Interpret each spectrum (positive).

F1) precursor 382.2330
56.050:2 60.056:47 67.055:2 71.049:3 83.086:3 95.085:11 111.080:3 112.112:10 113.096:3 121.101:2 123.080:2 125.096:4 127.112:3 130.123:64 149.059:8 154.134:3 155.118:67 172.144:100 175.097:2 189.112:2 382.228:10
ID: Ranked ion formulas (unconfirmed): C19H32N3O5+ (100% of fragment height). Top candidate: [M+H]+ of C19H31N3O5. If C19H32N3O5+: fragment formulas: 172.144 C8H18N3O+, 155.118 C8H15N2O+, 149.059 C9H9O2+, 130.123 C7H16NO+, 112.112 C7H14N+, 95.085 C7H11+. Retention 263 s.

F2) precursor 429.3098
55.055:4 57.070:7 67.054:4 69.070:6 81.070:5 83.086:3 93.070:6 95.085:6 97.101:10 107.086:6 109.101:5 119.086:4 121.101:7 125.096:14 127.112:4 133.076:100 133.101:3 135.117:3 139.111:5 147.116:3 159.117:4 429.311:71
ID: Best ion formula, uncertain: C26H41N2O3+. This scan alone may not settle the call. Confidence 0.86. Retention 337 s.
Peaks:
57.070 = C4H9+
67.054 = C5H7+
69.070 = C5H9+
81.070 = C6H9+
93.070 = C7H9+
95.085 = C7H11+
97.101 = C7H13+
107.086 = C8H11+
109.101 = C8H13+
121.101 = C9H13+
125.096 = C8H13O+
133.076 = C8H9N2+
139.111 = C9H15O+
429.311 = precursor

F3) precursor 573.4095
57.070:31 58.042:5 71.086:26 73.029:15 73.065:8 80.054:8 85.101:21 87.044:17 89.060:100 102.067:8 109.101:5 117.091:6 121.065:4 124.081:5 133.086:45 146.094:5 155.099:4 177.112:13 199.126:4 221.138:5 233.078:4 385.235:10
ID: By mass alone: 133.086 C6H13O3+, 117.091 C6H13O2+, 109.101 C8H13+, 89.060 C4H9O2+, 87.044 C4H7O2+, 85.101 C6H13+, 73.065 C4H9O+, 73.029 C3H5O2+, 71.086 C5H11+, 57.070 C4H9+. Possible markers: 133.086 (polyethylene glycol unit), 89.060 (polyethylene glycol unit). Retention 391 s.

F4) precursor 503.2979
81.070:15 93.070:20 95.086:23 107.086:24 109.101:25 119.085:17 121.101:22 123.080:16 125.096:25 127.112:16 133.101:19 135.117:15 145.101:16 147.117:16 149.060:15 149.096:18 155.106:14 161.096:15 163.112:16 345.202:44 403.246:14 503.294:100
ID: By mass alone: 163.112 C11H15O+, 155.106 C9H15O2+, 149.096 C10H13O+, 147.117 C11H15+, 145.101 C11H13+, 135.117 C10H15+, 133.101 C10H13+, 127.112 C8H15O+, 125.096 C8H13O+, 123.080 C8H11O+, 121.101 C9H13+, 119.085 C9H11+, 109.101 C8H13+, 107.086 C8H11+, 95.086 C7H11+, 93.070 C7H9+, 81.070 C6H9+. Retention 349 s.

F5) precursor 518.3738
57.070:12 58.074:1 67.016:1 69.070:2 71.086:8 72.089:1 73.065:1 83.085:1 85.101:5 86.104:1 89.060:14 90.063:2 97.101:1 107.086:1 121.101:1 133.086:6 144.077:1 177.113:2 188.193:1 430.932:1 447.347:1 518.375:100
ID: By mass alone: 133.086 C6H13O3+, 121.101 C9H13+, 97.101 C7H13+, 89.060 C4H9O2+, 85.101 C6H13+, 83.085 C6H11+, 73.065 C4H9O+, 71.086 C5H11+, 69.070 C5H9+, 57.070 C4H9+. Possible markers: 133.086 (polyethylene glycol unit), 89.060 (polyethylene glycol unit). Retention 408 s.

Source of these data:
Source given for the study: environmental samples
Instrument: Q Exactive
This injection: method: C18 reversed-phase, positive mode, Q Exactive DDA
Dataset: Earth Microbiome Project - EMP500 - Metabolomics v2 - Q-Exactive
